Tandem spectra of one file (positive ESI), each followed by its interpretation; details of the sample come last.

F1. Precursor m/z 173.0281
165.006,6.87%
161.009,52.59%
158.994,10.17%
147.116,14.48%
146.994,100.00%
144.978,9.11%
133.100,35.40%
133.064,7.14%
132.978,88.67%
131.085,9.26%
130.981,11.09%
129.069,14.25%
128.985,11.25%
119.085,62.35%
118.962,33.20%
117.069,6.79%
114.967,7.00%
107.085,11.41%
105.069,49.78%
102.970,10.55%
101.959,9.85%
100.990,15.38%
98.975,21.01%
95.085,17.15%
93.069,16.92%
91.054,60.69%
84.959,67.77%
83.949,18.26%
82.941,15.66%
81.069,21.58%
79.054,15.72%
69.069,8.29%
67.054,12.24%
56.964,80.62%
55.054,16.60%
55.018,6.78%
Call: Reads as inorganic or metal-containing ion. This scan alone may not settle the call. RT 18.3 min.

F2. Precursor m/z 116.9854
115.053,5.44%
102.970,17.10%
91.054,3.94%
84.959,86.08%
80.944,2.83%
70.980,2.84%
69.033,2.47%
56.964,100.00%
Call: Reads as inorganic or metal-containing ion. RT 18.3 min.

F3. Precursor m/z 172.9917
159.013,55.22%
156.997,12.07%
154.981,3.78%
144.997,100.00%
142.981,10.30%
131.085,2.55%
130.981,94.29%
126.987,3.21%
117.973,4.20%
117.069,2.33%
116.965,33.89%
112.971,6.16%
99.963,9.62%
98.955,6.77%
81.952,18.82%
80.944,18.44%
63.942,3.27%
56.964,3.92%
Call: Reads as inorganic or metal-containing ion. RT 18.3 min.

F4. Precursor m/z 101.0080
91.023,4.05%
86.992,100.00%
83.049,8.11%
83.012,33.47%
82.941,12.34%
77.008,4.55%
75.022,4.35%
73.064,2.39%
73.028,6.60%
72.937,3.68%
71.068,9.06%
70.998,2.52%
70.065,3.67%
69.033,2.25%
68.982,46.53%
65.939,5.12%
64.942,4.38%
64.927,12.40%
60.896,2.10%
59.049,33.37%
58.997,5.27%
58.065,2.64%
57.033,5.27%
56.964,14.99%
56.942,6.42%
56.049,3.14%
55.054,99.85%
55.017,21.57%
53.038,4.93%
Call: Reads as magnesium adduct ion (MgC2H5O3+). This scan alone may not settle the call. RT 18.3 min.

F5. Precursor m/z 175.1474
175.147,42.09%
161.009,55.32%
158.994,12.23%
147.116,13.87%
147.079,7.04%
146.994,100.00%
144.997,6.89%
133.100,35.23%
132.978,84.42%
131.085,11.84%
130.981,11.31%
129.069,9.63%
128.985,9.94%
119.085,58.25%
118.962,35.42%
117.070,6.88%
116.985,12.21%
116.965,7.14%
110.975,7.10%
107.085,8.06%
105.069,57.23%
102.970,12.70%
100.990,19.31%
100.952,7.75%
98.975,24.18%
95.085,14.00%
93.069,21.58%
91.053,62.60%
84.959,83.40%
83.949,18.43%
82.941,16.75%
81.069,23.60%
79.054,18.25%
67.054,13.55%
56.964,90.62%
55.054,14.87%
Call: The ion is C13H19+. Some main peaks are unassigned, so the spectrum may be mixed. RT 18.3 min.

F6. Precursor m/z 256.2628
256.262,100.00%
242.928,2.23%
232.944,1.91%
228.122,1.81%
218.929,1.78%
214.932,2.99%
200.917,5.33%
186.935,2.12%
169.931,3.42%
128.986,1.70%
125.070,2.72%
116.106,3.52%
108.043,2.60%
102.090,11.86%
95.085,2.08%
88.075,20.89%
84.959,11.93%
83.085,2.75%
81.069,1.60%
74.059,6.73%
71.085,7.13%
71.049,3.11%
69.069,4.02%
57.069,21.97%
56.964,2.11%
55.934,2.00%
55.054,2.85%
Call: [M+H]+ of C16H33NO; probably Palmitamide, CCCCCCCCCCCCCCCC(N)=O or a near isomer. Likely class: Fatty Acyls. RT 18.4 min.
Ranked candidates for C16H33NO [M+H]+: 0.33 Palmitamide, CCCCCCCCCCCCCCCC(N)=O | 0.67 none of these
Fragment ions: m/z 55.054 C4H7+ | m/z 57.069 C4H9+ (loss of C12H25NO) | m/z 69.069 C5H9+ (loss of C11H25NO) | m/z 71.049 C4H7O+ (loss of C12H27N) | m/z 71.085 C5H11+ (loss of C11H23NO) | m/z 74.059 C3H8NO+ (loss of C13H26) | m/z 81.069 C6H9+ (loss of C10H25NO) | m/z 83.085 C6H11+ (loss of C10H23NO) | m/z 88.075 C4H10NO+ (loss of C12H24) | m/z 95.085 C7H11+ (loss of C9H23NO) | m/z 102.090 C5H12NO+ (loss of C11H22) | m/z 116.106 C6H14NO+ (loss of C10H20) | m/z 256.262 precursor

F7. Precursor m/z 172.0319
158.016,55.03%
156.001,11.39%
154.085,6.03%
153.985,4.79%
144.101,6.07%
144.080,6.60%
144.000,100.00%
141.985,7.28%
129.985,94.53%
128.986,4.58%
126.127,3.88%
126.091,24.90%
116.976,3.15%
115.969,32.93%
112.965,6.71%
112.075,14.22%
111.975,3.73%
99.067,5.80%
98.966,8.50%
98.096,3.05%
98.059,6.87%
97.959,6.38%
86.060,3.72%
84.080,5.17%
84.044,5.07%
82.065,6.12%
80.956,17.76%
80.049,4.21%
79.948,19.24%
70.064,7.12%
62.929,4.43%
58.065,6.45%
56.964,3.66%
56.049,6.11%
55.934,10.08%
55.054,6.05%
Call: Reads as calcium adduct ion (CaC7H13Cl+). RT 18.3 min.

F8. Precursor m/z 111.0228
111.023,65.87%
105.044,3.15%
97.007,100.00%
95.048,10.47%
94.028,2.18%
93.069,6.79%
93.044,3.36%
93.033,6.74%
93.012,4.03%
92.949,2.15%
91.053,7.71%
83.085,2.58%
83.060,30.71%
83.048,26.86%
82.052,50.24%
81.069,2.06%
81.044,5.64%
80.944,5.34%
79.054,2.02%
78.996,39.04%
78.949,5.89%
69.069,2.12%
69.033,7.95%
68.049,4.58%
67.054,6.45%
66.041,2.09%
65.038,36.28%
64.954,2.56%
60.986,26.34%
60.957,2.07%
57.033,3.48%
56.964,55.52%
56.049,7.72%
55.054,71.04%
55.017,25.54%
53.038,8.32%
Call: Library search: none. No formula scored well. Losses from the precursor: CH4O to 78.996. RT 18.4 min.

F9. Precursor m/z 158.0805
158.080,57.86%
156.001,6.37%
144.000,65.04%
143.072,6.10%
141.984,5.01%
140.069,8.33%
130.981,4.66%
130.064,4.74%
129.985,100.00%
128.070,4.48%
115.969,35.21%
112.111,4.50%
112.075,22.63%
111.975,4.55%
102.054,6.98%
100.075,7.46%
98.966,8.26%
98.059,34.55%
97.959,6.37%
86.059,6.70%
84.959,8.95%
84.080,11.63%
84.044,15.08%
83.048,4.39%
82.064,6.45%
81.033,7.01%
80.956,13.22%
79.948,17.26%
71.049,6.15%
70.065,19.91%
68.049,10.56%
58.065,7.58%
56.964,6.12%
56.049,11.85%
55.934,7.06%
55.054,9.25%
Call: Ion formula probably C7H12NO3+. Some main peaks are unassigned, so the spectrum may be mixed. RT 18.3 min.

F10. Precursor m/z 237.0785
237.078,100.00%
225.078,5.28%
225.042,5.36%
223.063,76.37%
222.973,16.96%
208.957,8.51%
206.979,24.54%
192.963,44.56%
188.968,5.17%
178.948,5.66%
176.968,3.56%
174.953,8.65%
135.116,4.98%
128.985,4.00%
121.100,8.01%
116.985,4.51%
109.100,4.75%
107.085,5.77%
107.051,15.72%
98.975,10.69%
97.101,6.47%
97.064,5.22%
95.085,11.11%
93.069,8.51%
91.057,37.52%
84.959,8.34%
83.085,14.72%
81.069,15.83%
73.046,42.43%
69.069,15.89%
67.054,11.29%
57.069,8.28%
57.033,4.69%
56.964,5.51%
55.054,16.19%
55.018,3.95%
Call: Reads as siloxane background ion. This scan alone may not settle the call. RT 18.3 min.

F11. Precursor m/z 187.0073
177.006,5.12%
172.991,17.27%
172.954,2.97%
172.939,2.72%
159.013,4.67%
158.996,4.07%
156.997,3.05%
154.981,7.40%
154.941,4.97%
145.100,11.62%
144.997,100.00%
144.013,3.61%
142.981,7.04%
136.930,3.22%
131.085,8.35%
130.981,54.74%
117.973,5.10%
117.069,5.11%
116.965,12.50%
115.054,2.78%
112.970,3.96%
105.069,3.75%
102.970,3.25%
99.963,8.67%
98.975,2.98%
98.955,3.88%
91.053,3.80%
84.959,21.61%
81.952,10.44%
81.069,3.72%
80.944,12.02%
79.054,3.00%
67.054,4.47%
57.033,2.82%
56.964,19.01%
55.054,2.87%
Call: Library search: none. No formula scored well. Losses from the precursor: C2H2O to 144.997. RT 18.3 min.

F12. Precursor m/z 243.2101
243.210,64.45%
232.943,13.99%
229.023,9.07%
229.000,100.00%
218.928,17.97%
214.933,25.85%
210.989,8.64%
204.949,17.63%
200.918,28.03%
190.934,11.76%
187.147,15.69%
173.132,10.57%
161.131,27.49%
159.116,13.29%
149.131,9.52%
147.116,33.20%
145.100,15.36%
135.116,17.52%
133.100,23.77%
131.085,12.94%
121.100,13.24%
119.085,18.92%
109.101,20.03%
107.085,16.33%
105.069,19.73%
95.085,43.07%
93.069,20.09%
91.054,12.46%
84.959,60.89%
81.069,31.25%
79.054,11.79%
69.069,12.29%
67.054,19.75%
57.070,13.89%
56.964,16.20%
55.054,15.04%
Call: Ion formula probably C18H27+. RT 18.4 min.
Fragment ions: m/z 55.054 C4H7+ (loss of C14H20) | m/z 57.070 C4H9+ (loss of C14H18) | m/z 67.054 C5H7+ (loss of C13H20) | m/z 69.069 C5H9+ (loss of C13H18) | m/z 79.054 C6H7+ (loss of C12H20) | m/z 81.069 C6H9+ (loss of C12H18) | m/z 91.054 C7H7+ (loss of C11H20) | m/z 93.069 C7H9+ (loss of C11H18) | m/z 95.085 C7H11+ (loss of C11H16) | m/z 105.069 C8H9+ (loss of C10H18) | m/z 107.085 C8H11+ (loss of C10H16) | m/z 109.101 C8H13+ (loss of C10H14) | m/z 119.085 C9H11+ (loss of C9H16) | m/z 121.100 C9H13+ (loss of C9H14) | m/z 131.085 C10H11+ (loss of C8H16) | m/z 133.100 C10H13+ (loss of C8H14) | m/z 135.116 C10H15+ (loss of C8H12) | m/z 145.100 C11H13+ (loss of C7H14) | m/z 147.116 C11H15+ (loss of C7H12) | m/z 149.131 C11H17+ (loss of C7H10) | m/z 159.116 C12H15+ (loss of C6H12) | m/z 161.131 C12H17+ (loss of C6H10) | m/z 173.132 C13H17+ (loss of C5H10) | m/z 187.147 C14H19+ (loss of C4H8) | m/z 243.210 precursor

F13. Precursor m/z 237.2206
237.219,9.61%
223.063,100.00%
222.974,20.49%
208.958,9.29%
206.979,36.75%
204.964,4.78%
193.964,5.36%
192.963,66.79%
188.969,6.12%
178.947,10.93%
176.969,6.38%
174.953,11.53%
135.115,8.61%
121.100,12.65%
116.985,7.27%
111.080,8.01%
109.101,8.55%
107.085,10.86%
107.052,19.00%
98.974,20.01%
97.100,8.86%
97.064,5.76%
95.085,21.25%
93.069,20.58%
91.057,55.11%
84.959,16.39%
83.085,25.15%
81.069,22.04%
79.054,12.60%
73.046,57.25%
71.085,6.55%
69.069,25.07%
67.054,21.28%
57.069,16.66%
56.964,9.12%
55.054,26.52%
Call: The ion is C16H29O+. Some main peaks are unassigned, so the spectrum may be mixed. RT 18.3 min.

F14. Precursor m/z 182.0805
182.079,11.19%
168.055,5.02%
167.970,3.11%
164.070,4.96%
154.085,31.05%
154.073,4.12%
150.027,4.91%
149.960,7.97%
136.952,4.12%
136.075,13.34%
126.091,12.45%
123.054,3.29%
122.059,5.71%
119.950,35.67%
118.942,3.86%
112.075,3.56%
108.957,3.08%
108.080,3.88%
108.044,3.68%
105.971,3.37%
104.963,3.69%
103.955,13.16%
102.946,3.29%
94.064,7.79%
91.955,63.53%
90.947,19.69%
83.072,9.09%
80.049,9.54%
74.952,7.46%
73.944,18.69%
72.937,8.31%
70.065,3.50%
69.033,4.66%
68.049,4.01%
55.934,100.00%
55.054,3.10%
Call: Ion formula probably C9H12NO3+. Another ion of the same compound would help confirm this. Some main peaks are unassigned, so the spectrum may be mixed. RT 18.3 min.

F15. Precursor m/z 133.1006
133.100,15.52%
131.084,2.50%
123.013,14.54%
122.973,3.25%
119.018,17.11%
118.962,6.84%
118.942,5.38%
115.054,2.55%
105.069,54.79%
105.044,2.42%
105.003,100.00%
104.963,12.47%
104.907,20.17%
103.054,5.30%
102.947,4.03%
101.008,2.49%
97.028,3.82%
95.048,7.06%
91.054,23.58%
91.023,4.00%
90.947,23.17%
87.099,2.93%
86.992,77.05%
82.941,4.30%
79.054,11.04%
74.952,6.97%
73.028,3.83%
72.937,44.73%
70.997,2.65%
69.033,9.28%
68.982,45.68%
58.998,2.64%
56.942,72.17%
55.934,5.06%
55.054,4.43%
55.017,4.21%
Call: The ion is C10H13+. Another ion of the same compound would help confirm this. Some main peaks are unassigned, so the spectrum may be mixed. RT 18.3 min.

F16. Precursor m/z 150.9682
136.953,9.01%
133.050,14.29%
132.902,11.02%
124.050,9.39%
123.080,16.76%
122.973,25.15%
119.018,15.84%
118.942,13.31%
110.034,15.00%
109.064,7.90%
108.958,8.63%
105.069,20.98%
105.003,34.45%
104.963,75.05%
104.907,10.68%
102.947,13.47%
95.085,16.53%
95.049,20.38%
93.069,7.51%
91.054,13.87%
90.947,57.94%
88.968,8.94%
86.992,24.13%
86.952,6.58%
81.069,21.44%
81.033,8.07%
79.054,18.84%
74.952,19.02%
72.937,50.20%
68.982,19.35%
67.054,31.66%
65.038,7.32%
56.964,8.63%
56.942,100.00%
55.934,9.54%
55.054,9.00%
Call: Reads as iron adduct ion (FeC2H7O4+). RT 18.3 min.

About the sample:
MS platform: Orbitrap Fusion Lumos
Method: C18 HSS T3, positive mode
Run type: blank
Title: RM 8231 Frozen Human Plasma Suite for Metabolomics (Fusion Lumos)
Tags: metabolomics, reference material, plasma, high resolution, orbitrap, SRM
